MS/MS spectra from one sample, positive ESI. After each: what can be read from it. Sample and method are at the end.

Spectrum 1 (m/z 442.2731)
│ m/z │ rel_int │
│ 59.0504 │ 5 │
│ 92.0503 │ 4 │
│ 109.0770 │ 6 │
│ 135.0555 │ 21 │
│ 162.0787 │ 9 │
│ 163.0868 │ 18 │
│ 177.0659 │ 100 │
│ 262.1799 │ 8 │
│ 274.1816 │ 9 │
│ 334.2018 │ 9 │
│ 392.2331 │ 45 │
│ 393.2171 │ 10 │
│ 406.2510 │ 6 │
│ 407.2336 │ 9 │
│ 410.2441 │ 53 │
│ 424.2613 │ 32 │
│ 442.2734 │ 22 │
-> Tentative composition C25H36N3O4+. Observed at 2736 s.
Fragment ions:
- m/z 442.2734 precursor
- m/z 424.2613 C25H34N3O3+ (H2O lost)
- m/z 410.2441 C24H32N3O3+ (CH4O lost)
- m/z 407.2336 C25H31N2O3+ (H2O + NH3 lost)
- m/z 406.2510 C25H32N3O2+ (2 H2O lost)
- m/z 393.2171 C24H29N2O3+ (CH7NO lost)
- m/z 392.2331 C24H30N3O2+ (CH6O2 lost)
- m/z 334.2018 C19H28NO4+
- m/z 274.1816 C17H24NO2+
- m/z 262.1799 C16H24NO2+
- m/z 177.0659 C9H9N2O2+
- m/z 163.0868 C9H11N2O+
- m/z 135.0555 C7H7N2O+
- m/z 109.0770 C6H9N2+

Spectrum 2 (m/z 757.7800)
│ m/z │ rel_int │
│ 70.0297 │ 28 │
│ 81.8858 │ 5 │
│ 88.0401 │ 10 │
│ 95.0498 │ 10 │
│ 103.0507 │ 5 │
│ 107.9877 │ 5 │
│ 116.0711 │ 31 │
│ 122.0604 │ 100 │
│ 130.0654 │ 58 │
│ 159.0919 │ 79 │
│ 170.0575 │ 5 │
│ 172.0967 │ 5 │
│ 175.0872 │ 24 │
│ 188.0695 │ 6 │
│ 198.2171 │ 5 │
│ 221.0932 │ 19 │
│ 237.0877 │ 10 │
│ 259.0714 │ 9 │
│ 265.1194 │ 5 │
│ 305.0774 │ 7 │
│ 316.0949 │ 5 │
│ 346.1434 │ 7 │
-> By mass alone: 159.0919 C10H11N2+, 130.0654 C9H8N+, 116.0711 C5H10NO2+, 95.0498 C6H7O+, 88.0401 C3H6NO2+, 70.0297 C3H4NO+. Observed at 2737 s.

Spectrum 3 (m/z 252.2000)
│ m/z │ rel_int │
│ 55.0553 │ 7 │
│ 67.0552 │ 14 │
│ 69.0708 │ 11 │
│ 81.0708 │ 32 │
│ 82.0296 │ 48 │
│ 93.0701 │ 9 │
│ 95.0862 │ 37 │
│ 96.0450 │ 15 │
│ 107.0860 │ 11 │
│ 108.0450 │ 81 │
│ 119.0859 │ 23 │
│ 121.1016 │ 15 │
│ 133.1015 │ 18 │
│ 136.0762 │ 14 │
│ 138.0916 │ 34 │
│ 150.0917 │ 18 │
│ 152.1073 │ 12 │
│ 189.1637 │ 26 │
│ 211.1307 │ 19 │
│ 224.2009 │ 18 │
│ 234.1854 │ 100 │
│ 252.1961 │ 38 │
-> Tentative composition C15H26NO2+. Observed at 2737 s.
Fragment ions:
- m/z 252.1961 precursor
- m/z 234.1854 C15H24NO+ (H2O lost)
- m/z 224.2009 C14H26NO+ (CO lost)
- m/z 189.1637 C14H21+ (CH5NO2 lost)
- m/z 152.1073 C9H14NO+
- m/z 150.0917 C9H12NO+
- m/z 138.0916 C8H12NO+
- m/z 136.0762 C8H10NO+
- m/z 133.1015 C10H13+
- m/z 121.1016 C9H13+
- m/z 119.0859 C9H11+
- m/z 108.0450 C6H6NO+
- m/z 107.0860 C8H11+
- m/z 96.0450 C5H6NO+
- m/z 95.0862 C7H11+
- m/z 93.0701 C7H9+
- m/z 82.0296 C4H4NO+
- m/z 81.0708 C6H9+
- m/z 69.0708 C5H9+
- m/z 67.0552 C5H7+
- m/z 55.0553 C4H7+

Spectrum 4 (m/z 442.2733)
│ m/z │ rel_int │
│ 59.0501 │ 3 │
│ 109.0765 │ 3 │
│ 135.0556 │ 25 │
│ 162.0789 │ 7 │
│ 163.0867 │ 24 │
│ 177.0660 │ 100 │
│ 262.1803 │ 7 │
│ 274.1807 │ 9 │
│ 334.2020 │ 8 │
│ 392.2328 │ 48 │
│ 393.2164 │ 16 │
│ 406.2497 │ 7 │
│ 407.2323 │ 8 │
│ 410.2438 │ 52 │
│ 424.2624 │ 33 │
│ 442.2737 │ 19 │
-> Tentative composition C25H36N3O4+. Observed at 2738 s.
Fragment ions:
- m/z 442.2737 precursor
- m/z 424.2624 C25H34N3O3+ (H2O lost)
- m/z 410.2438 C24H32N3O3+ (CH4O lost)
- m/z 407.2323 C25H31N2O3+ (H2O + NH3 lost)
- m/z 406.2497 C25H32N3O2+ (2 H2O lost)
- m/z 393.2164 C24H29N2O3+ (CH7NO lost)
- m/z 392.2328 C24H30N3O2+ (CH6O2 lost)
- m/z 334.2020 C19H28NO4+
- m/z 274.1807 C17H24NO2+
- m/z 262.1803 C16H24NO2+
- m/z 177.0660 C9H9N2O2+
- m/z 163.0867 C9H11N2O+
- m/z 135.0556 C7H7N2O+

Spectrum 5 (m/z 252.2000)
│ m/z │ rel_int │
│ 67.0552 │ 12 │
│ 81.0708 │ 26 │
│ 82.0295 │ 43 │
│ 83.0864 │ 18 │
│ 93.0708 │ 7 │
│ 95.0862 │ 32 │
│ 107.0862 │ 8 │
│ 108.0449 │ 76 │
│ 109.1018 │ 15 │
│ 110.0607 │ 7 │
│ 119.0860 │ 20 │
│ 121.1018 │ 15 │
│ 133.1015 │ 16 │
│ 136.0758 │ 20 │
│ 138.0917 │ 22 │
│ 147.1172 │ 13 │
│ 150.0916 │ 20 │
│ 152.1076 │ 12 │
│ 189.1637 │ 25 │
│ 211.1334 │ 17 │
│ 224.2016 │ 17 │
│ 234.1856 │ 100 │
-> Tentative composition C15H26NO2+. Observed at 2738 s.
Fragment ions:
- m/z 234.1856 C15H24NO+ (H2O lost)
- m/z 224.2016 C14H26NO+ (CO lost)
- m/z 189.1637 C14H21+ (CH5NO2 lost)
- m/z 152.1076 C9H14NO+
- m/z 150.0916 C9H12NO+
- m/z 147.1172 C11H15+
- m/z 138.0917 C8H12NO+
- m/z 136.0758 C8H10NO+
- m/z 133.1015 C10H13+
- m/z 121.1018 C9H13+
- m/z 119.0860 C9H11+
- m/z 110.0607 C6H8NO+
- m/z 109.1018 C8H13+
- m/z 108.0449 C6H6NO+
- m/z 107.0862 C8H11+
- m/z 95.0862 C7H11+
- m/z 93.0708 C7H9+
- m/z 83.0864 C6H11+
- m/z 82.0295 C4H4NO+
- m/z 81.0708 C6H9+
- m/z 67.0552 C5H7+

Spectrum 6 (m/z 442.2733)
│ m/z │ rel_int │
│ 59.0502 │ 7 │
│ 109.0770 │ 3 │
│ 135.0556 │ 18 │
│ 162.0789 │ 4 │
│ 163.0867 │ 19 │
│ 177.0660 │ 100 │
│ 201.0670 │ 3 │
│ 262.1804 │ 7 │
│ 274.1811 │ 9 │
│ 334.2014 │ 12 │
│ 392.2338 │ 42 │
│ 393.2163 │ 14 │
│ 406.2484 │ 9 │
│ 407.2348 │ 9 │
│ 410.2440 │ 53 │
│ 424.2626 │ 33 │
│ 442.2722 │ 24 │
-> Tentative composition C25H36N3O4+. Observed at 2739 s.
Fragment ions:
- m/z 442.2722 precursor
- m/z 424.2626 C25H34N3O3+ (H2O lost)
- m/z 410.2440 C24H32N3O3+ (CH4O lost)
- m/z 407.2348 C25H31N2O3+ (H2O + NH3 lost)
- m/z 406.2484 C25H32N3O2+ (2 H2O lost)
- m/z 393.2163 C24H29N2O3+ (CH7NO lost)
- m/z 392.2338 C24H30N3O2+ (CH6O2 lost)
- m/z 334.2014 C19H28NO4+
- m/z 274.1811 C17H24NO2+
- m/z 262.1804 C16H24NO2+
- m/z 177.0660 C9H9N2O2+
- m/z 163.0867 C9H11N2O+
- m/z 135.0556 C7H7N2O+
- m/z 59.0502 C3H7O+

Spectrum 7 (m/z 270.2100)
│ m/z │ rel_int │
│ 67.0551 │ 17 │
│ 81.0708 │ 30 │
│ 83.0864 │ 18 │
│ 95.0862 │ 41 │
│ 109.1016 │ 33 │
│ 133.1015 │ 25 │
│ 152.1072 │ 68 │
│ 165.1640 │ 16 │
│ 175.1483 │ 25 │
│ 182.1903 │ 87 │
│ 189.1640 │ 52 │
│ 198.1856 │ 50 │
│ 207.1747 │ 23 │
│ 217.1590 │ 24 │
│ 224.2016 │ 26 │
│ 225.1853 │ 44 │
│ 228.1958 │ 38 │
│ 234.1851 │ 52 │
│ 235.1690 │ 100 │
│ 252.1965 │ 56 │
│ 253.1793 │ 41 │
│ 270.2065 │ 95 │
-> Tentative composition C15H28NO3+. Observed at 2740 s.
Fragment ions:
- m/z 270.2065 precursor
- m/z 253.1793 C15H25O3+ (NH3 lost)
- m/z 252.1965 C15H26NO2+ (H2O lost)
- m/z 235.1690 C15H23O2+ (H2O + NH3 lost)
- m/z 234.1851 C15H24NO+ (2 H2O lost)
- m/z 228.1958 C13H26NO2+ (C2H2O lost)
- m/z 225.1853 C14H25O2+ (CH3NO lost)
- m/z 224.2016 C14H26NO+ (CH2O2 lost)
- m/z 217.1590 C15H21O+ (2 H2O + NH3 lost)
- m/z 207.1747 C14H23O+ (CH5NO2 lost)
- m/z 198.1856 C12H24NO+ (C3H4O2 lost)
- m/z 189.1640 C14H21+ (CH7NO3 lost)
- m/z 182.1903 C12H24N+ (C3H4O3 lost)
- m/z 175.1483 C13H19+ (C2H9NO3 lost)
- m/z 165.1640 C12H21+
- m/z 152.1072 C9H14NO+
- m/z 133.1015 C10H13+
- m/z 109.1016 C8H13+
- m/z 95.0862 C7H11+
- m/z 83.0864 C6H11+
- m/z 81.0708 C6H9+
- m/z 67.0551 C5H7+

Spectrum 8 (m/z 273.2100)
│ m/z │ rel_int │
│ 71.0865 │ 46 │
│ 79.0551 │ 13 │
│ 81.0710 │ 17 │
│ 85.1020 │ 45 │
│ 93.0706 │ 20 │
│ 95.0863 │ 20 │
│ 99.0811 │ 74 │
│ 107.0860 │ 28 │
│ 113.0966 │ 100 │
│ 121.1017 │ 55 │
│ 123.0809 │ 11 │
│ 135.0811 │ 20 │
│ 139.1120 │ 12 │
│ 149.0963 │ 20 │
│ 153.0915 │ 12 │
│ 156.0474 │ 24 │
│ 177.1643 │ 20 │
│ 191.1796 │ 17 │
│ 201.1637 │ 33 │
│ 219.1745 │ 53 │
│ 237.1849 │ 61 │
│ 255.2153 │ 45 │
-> By mass alone: 95.0863 C7H11+, 85.1020 C6H13+, 81.0710 C6H9+, 71.0865 C5H11+. Observed at 2740 s.

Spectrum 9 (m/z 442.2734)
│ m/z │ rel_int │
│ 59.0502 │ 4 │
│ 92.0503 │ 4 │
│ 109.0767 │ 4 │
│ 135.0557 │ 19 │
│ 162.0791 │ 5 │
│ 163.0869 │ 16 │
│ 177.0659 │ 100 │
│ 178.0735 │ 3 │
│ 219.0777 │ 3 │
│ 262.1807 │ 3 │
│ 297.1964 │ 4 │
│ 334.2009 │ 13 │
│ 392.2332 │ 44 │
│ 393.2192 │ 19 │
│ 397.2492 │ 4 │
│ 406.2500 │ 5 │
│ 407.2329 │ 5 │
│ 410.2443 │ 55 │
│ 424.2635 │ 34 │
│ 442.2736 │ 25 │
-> Tentative composition C25H36N3O4+. Observed at 2741 s.
Fragment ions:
- m/z 442.2736 precursor
- m/z 410.2443 C24H32N3O3+ (CH4O lost)
- m/z 407.2329 C25H31N2O3+ (H2O + NH3 lost)
- m/z 406.2500 C25H32N3O2+ (2 H2O lost)
- m/z 393.2192 C24H29N2O3+ (CH7NO lost)
- m/z 392.2332 C24H30N3O2+ (CH6O2 lost)
- m/z 334.2009 C19H28NO4+
- m/z 297.1964 C19H25N2O+
- m/z 177.0659 C9H9N2O2+
- m/z 163.0869 C9H11N2O+
- m/z 135.0557 C7H7N2O+
- m/z 59.0502 C3H7O+

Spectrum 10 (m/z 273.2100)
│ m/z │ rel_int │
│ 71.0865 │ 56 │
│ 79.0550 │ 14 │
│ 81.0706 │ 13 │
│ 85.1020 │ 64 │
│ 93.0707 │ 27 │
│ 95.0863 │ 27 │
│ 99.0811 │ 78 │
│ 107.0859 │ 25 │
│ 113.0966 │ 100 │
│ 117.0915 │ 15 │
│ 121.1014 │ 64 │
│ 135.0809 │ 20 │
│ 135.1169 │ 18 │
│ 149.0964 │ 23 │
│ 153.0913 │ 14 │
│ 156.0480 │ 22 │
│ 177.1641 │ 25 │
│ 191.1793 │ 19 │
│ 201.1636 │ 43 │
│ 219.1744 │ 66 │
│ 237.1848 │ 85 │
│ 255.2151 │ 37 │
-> By mass alone: 95.0863 C7H11+, 85.1020 C6H13+, 81.0706 C6H9+, 71.0865 C5H11+. Observed at 2741 s.

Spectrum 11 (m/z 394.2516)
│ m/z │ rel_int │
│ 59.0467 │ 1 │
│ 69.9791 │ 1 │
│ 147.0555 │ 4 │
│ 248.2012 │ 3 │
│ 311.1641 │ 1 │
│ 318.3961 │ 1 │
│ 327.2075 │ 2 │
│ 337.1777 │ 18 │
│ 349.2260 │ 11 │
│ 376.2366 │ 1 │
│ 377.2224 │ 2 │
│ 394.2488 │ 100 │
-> Tentative composition C24H32N3O2+. Observed at 2741 s.
Fragment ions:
- m/z 394.2488 precursor
- m/z 377.2224 C24H29N2O2+ (NH3 lost)
- m/z 337.1777 C20H23N3O2+•
- m/z 327.2075 C20H27N2O2+ (C4H5N lost)
- m/z 248.2012 C16H26NO+
- m/z 147.0555 C8H7N2O+

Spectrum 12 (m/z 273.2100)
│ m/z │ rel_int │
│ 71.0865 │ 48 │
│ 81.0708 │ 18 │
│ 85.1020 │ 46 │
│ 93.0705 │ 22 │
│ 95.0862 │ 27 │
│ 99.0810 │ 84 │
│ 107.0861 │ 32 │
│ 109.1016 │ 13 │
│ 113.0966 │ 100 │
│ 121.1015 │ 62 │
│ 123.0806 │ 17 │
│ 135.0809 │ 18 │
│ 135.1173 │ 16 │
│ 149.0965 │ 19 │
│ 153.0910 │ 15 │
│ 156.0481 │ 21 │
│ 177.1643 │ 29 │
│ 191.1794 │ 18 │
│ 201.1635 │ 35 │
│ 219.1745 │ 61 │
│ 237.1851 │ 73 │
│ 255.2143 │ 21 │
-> By mass alone: 109.1016 C8H13+, 95.0862 C7H11+, 85.1020 C6H13+, 81.0708 C6H9+, 71.0865 C5H11+. Observed at 2742 s.

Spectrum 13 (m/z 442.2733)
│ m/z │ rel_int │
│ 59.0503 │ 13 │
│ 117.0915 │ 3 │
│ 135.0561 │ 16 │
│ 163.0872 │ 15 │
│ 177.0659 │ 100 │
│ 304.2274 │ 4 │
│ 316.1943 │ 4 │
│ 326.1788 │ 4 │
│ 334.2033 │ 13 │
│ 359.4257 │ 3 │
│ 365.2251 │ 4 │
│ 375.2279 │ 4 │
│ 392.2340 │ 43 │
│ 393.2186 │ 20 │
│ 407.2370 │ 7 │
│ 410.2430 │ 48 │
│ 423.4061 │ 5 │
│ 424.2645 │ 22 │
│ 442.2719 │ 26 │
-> Tentative composition C25H36N3O4+. Observed at 2742 s.
Fragment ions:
- m/z 442.2719 precursor
- m/z 410.2430 C24H32N3O3+ (CH4O lost)
- m/z 393.2186 C24H29N2O3+ (CH7NO lost)
- m/z 392.2340 C24H30N3O2+ (CH6O2 lost)
- m/z 334.2033 C19H28NO4+
- m/z 177.0659 C9H9N2O2+
- m/z 163.0872 C9H11N2O+
- m/z 135.0561 C7H7N2O+

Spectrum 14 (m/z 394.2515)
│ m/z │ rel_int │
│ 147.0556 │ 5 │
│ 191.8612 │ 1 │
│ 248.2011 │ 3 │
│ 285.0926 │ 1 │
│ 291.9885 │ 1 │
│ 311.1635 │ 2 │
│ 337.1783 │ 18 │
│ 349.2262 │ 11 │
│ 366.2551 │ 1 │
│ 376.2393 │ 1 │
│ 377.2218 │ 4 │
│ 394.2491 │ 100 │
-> Tentative composition C24H32N3O2+. Observed at 2743 s.
Fragment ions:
- m/z 394.2491 precursor
- m/z 377.2218 C24H29N2O2+ (NH3 lost)
- m/z 376.2393 C24H30N3O+ (H2O lost)
- m/z 366.2551 C23H32N3O+ (CO lost)
- m/z 337.1783 C20H23N3O2+•
- m/z 248.2011 C16H26NO+
- m/z 147.0556 C8H7N2O+

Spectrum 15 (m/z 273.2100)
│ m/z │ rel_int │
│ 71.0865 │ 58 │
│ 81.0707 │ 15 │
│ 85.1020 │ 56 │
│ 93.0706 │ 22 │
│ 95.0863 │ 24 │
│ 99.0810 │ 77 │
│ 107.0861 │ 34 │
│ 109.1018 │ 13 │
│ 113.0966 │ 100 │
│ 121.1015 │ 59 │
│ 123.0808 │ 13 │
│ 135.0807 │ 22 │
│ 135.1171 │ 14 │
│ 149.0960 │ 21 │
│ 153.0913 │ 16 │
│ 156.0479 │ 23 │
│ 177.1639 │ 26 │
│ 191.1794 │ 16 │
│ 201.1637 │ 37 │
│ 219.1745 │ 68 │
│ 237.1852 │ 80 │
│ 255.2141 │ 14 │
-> By mass alone: 109.1018 C8H13+, 95.0863 C7H11+, 85.1020 C6H13+, 81.0707 C6H9+, 71.0865 C5H11+. Observed at 2744 s.

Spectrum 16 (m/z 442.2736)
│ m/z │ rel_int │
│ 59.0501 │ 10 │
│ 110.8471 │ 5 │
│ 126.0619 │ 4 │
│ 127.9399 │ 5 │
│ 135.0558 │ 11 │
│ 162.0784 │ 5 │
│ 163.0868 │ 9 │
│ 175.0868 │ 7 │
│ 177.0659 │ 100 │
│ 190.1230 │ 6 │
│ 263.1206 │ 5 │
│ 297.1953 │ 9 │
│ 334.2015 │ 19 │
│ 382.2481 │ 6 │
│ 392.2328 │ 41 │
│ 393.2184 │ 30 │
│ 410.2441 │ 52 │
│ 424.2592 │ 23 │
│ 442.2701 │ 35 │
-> Tentative composition C25H36N3O4+. Observed at 2744 s.
Fragment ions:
- m/z 442.2701 precursor
- m/z 424.2592 C25H34N3O3+ (H2O lost)
- m/z 410.2441 C24H32N3O3+ (CH4O lost)
- m/z 393.2184 C24H29N2O3+ (CH7NO lost)
- m/z 392.2328 C24H30N3O2+ (CH6O2 lost)
- m/z 382.2481 C23H32N3O2+ (C2H4O2 lost)
- m/z 334.2015 C19H28NO4+
- m/z 297.1953 C19H25N2O+
- m/z 190.1230 C12H16NO+
- m/z 177.0659 C9H9N2O2+
- m/z 175.0868 C10H11N2O+
- m/z 163.0868 C9H11N2O+
- m/z 135.0558 C7H7N2O+
- m/z 59.0501 C3H7O+

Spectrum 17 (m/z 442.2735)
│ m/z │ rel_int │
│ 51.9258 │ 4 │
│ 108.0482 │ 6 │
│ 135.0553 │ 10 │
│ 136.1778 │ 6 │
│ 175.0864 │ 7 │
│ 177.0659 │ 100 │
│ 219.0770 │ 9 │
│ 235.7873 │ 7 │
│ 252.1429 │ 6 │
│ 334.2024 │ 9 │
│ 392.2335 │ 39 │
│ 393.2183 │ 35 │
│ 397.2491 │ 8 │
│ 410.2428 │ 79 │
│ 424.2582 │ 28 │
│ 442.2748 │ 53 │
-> Formula candidates: C25H36N3O4+, score 0.15. Observed at 2746 s.

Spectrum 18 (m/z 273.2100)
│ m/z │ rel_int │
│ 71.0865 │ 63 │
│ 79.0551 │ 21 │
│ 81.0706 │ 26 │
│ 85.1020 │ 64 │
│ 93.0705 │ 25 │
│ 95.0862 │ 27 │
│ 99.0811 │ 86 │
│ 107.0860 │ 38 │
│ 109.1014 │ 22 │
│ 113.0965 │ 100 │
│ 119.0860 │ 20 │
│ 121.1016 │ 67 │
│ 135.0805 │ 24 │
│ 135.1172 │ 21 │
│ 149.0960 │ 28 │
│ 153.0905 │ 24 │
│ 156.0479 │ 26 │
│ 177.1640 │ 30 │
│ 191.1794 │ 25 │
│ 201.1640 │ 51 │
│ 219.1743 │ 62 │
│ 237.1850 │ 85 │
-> By mass alone: 109.1014 C8H13+, 95.0862 C7H11+, 85.1020 C6H13+, 81.0706 C6H9+, 71.0865 C5H11+. Observed at 2747 s.

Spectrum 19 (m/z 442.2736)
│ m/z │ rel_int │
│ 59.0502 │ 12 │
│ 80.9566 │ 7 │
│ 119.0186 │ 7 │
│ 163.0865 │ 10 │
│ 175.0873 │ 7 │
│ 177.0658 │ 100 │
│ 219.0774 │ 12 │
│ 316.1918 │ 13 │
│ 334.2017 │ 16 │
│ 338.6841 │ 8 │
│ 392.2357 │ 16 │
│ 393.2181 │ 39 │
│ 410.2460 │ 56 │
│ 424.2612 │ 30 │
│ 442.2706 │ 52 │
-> The ion is C25H36N3O4+. A better scan would help confirm this. Observed at 2747 s.
Fragment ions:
- m/z 442.2706 precursor
- m/z 424.2612 C25H34N3O3+ (H2O lost)
- m/z 410.2460 C24H32N3O3+ (CH4O lost)
- m/z 393.2181 C24H29N2O3+ (CH7NO lost)
- m/z 392.2357 C24H30N3O2+ (CH6O2 lost)
- m/z 334.2017 C19H28NO4+
- m/z 316.1918 C19H26NO3+
- m/z 219.0774 C11H11N2O3+
- m/z 177.0658 C9H9N2O2+
- m/z 175.0873 C10H11N2O+
- m/z 163.0865 C9H11N2O+
- m/z 59.0502 C3H7O+

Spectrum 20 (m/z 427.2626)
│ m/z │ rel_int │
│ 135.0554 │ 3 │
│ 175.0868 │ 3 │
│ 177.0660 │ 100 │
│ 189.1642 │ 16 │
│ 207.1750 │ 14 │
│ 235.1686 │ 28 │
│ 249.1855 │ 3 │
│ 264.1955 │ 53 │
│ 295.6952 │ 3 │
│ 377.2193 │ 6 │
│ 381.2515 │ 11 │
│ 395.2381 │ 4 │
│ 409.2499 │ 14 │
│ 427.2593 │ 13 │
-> Tentative composition C25H35N2O4+. Observed at 2747 s.
Fragment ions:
- m/z 427.2593 precursor
- m/z 409.2499 C25H33N2O3+ (H2O lost)
- m/z 264.1955 C16H26NO2+
- m/z 235.1686 C15H23O2+
- m/z 207.1750 C14H23O+
- m/z 189.1642 C14H21+
- m/z 177.0660 C9H9N2O2+

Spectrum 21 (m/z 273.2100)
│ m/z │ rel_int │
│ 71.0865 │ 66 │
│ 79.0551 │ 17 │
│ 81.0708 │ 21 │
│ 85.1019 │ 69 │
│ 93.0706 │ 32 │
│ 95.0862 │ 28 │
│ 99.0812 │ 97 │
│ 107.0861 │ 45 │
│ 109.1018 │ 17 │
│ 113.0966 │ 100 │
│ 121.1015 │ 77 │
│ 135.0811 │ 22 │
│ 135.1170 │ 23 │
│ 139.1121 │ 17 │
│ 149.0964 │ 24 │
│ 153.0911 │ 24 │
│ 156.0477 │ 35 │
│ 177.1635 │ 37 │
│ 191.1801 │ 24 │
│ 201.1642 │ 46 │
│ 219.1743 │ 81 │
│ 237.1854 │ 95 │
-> By mass alone: 109.1018 C8H13+, 95.0862 C7H11+, 85.1019 C6H13+, 81.0708 C6H9+, 71.0865 C5H11+. Observed at 2748 s.

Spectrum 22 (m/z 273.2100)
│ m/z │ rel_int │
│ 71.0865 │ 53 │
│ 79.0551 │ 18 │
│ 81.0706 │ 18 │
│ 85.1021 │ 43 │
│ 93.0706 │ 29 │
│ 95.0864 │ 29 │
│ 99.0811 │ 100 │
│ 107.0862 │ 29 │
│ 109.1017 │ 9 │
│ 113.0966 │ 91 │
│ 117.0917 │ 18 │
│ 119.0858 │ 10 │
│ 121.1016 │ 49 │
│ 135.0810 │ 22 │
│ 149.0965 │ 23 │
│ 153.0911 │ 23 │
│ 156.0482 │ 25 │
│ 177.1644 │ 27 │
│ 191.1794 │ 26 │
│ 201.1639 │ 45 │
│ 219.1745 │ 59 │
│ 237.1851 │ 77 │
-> By mass alone: 109.1017 C8H13+, 95.0864 C7H11+, 85.1021 C6H13+, 81.0706 C6H9+, 71.0865 C5H11+. Observed at 2750 s.

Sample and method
Source: Streptomyces coelicolor
Instrument: Diones UltiMate 3000
Preparation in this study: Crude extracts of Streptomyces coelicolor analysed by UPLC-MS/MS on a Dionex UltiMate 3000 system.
Project: Streptomyces data August 2019
